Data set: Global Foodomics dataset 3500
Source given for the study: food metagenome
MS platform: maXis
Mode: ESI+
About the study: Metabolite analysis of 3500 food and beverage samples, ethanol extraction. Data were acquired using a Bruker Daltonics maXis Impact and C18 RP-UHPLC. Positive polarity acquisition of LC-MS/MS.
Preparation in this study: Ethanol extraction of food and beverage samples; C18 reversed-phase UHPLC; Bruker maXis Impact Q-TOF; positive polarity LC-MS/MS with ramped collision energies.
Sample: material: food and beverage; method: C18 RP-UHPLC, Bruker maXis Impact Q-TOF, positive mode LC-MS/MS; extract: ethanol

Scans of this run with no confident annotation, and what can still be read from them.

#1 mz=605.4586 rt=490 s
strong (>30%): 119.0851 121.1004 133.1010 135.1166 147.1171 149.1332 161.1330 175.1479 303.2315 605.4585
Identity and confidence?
Best ion formula, uncertain: C40H61O4+. Confidence 0.80.

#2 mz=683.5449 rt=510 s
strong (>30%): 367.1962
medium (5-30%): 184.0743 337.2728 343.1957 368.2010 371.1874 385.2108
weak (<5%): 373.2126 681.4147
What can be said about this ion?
The ion is C38H76NaO8+. A better scan would help confirm this. Much of the strong signal is not assigned to this ion.

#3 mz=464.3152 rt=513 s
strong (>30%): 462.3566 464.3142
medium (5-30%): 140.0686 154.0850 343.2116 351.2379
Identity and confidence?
The ion is C28H43NNaO3+. This ion alone may not settle the call.

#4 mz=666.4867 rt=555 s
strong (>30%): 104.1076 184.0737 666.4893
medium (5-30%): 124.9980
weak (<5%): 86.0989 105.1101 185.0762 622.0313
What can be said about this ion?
Best ion formula, uncertain: C38H69NO6P+. Confidence 0.86.

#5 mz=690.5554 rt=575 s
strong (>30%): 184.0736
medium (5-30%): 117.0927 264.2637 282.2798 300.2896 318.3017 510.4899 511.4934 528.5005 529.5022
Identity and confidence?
Mass differences fit C6H10O5 to 528.5005, C6H12O6 to 510.4899.

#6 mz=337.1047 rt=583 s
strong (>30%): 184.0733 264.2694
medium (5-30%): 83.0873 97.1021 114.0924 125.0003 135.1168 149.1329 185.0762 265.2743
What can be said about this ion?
Small ions: 149.1329 C11H17+, 135.1168 C10H15+, 97.1021 C7H13+.

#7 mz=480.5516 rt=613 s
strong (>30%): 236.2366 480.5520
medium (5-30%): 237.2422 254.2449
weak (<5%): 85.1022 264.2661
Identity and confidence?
Best ion formula, uncertain: C33H70N+.

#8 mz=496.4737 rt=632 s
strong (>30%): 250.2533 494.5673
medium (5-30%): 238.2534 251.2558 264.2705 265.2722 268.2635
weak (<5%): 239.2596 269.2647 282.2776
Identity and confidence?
Tentatively the lipid Cer 31:1;O2 (C31H61NO3, [M+H]+). Confidence 0.50.

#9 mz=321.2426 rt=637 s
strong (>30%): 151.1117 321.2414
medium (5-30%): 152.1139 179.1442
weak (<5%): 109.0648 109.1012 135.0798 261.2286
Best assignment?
Ion C20H33O3+, likely [M+H]+ of C20H32O3; structure open. Confidence 0.87.
Ranked candidates for C20H32O3 [M+H]+: 0.36 11-(3,4-dimethyl-5-propylfuran-2-yl)undec-10-enoic acid, CCCc1oc(C=CCCCCCCCCC(=O)O)c(C)c1C | 0.64 something else

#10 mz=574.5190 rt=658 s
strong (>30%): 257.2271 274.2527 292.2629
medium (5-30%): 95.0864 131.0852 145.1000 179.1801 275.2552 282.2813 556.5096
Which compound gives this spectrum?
Probably Cer 37:4;O2, C37H67NO3, as [M+H]+. Confidence 0.75.

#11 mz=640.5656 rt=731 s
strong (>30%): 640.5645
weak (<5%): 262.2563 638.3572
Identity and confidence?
The ion is C40H75NNaO3+. This ion alone may not settle the call.
